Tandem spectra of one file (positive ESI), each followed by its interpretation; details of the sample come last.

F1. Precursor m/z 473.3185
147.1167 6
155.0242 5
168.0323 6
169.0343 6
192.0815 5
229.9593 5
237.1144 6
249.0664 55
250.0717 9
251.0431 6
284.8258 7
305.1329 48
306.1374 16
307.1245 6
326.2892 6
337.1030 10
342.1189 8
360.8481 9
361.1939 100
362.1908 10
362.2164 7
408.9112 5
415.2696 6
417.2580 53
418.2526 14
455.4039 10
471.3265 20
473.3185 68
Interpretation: Tentative composition C29H46O3P+. This scan alone may not settle the call. Elutes at 494 s.

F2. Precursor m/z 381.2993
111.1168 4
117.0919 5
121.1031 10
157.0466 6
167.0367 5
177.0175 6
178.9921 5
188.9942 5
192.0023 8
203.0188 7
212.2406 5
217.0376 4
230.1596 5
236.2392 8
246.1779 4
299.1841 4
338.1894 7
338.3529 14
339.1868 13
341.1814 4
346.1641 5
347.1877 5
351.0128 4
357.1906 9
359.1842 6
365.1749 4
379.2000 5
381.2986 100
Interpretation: Fragments with one fitting formula: 117.0919 C6H13O2+, 111.1168 C8H15+. No confident formula. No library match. Elutes at 460 s.

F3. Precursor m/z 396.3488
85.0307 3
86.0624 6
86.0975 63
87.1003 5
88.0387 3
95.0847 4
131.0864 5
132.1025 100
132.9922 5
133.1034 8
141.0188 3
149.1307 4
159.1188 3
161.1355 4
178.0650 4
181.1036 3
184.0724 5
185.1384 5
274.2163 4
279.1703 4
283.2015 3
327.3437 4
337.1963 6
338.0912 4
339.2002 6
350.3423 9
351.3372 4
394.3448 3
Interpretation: Likely the lipid FA 18:1 amide of leucine (C24H45NO3, [M+H]+). Elutes at 457 s.
Peak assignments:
86.0975 C5H12N+
131.0864 C10H11+
132.1025 C6H14NO2+
350.3423 C23H44NO+ (CH2O2 lost)

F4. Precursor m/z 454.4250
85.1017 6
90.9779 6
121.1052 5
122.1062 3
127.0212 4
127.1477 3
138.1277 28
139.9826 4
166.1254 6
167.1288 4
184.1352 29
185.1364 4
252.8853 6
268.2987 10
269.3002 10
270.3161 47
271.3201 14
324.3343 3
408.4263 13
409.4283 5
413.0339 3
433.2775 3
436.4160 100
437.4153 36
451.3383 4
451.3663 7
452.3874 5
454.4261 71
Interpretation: C28H56NO3+; most likely C28H55NO3 as [M+H]+. No structure assigned. This scan alone may not settle the call. Elutes at 496 s.
Peak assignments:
85.1017 C6H13+
138.1277 C9H16N+
270.3161 C18H40N+
436.4160 C28H54NO2+ (H2O lost)
454.4261 C28H56NO3+ (precursor)
Possible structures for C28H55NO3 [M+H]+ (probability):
10-(octadecylamino)-10-oxodecanoic acid, CCCCCCCCCCCCCCCCCCNC(=O)CCCCCCCCC(=O)O, p=13%
4-(didodecylamino)-4-oxobutanoic acid, CCCCCCCCCCCCN(CCCCCCCCCCCC)C(=O)CCC(=O)O, p=3%
none of these, p=84%

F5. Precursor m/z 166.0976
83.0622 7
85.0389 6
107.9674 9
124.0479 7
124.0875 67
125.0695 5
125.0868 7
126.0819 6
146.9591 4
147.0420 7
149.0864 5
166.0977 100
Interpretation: Tentative composition C8H12N3O+. Elutes at 477 s.
Peak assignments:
124.0875 C6H10N3+ (C2H2O lost)
166.0977 C8H12N3O+ (precursor)

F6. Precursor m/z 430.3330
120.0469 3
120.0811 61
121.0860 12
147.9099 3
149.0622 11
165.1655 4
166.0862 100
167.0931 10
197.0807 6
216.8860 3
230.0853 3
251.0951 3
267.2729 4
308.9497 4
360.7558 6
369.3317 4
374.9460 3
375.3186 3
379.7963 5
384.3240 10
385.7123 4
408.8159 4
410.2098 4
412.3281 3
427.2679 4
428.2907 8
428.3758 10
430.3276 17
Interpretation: Composition C27H44NO3+; not identified further. This scan alone may not settle the call. Elutes at 456 s.
Peak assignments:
120.0811 C8H10N+
166.0862 C9H12NO2+

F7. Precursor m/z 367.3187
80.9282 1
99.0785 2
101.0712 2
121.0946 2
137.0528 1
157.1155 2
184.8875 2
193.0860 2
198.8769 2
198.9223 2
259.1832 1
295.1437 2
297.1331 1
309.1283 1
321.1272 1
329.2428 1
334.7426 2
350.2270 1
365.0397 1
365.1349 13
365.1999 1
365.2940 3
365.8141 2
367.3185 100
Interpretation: Tentative composition C21H44NaO3+. This scan alone may not settle the call. Elutes at 484 s.

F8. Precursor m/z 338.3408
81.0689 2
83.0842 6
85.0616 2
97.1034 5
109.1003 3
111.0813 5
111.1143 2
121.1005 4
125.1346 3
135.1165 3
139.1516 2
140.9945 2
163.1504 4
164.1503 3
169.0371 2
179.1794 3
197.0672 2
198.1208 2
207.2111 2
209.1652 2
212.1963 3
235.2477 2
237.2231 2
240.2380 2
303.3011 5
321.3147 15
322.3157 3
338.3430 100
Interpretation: Tentative composition C22H44NO+. Elutes at 498 s.

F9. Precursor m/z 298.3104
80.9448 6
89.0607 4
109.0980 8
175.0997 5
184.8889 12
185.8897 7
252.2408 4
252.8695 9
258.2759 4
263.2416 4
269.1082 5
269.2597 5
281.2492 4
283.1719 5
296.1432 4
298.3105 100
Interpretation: Tentative composition C19H40NO+. Elutes at 486 s.

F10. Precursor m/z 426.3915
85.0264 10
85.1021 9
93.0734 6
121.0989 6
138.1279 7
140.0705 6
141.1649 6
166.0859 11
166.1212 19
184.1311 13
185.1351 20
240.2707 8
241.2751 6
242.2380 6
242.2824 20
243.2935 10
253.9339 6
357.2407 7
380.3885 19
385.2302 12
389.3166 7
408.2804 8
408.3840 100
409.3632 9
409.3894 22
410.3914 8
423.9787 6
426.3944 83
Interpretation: Fragments with one fitting formula: 141.1649 C10H21+, 138.1279 C9H16N+, 85.1021 C6H13+. No confident formula. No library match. Elutes at 466 s.

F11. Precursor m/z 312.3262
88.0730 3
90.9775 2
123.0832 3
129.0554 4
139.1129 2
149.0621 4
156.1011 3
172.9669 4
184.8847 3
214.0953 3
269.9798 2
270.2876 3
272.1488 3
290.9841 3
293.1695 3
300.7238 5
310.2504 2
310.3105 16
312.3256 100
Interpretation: Tentative composition C20H42NO+. Elutes at 477 s.

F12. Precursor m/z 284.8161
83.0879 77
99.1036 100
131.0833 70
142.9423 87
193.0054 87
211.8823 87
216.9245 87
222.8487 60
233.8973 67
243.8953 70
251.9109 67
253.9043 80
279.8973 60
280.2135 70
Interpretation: Likely inorganic or metal-containing ion. Elutes at 499 s.

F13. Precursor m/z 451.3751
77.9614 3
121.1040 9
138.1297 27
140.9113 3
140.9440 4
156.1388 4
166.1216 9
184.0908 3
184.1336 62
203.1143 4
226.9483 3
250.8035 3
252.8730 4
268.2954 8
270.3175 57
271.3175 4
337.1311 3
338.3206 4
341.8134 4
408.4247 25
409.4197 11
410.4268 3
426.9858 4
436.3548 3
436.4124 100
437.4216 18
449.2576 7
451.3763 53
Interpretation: Tentative composition C26H52NaO4+. Another ion of the same compound would help confirm this. Much of the strong signal is not assigned to this ion. Elutes at 496 s.

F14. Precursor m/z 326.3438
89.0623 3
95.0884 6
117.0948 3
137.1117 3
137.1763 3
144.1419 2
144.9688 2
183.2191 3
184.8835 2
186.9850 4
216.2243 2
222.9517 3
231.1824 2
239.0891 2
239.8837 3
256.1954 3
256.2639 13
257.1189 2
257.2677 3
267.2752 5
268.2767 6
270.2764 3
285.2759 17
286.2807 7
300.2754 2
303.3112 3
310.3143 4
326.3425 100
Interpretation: Tentative composition C21H44NO+. This scan alone may not settle the call. Elutes at 482 s.

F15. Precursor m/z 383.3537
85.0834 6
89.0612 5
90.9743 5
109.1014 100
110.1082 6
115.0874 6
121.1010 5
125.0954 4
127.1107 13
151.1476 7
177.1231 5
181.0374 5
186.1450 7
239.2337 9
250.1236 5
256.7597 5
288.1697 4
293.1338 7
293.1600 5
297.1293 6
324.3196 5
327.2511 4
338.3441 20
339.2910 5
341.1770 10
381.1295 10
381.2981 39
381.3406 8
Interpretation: Composition C24H47O3+; not identified further. This scan alone may not settle the call. Elutes at 462 s.
Peak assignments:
109.1014 C8H13+
121.1010 C9H13+
339.2910 C21H39O3+ (C3H8 lost)

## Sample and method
Organism or sample type: Homo sapiens
Acquired on: impact
Time: day 6
Material: feces
Clinical group: healthy
Extract: ethanol-water (9:1)
Method: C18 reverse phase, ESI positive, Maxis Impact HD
Data set: Malawi Legume Study
Keywords: Stool, metabolomics
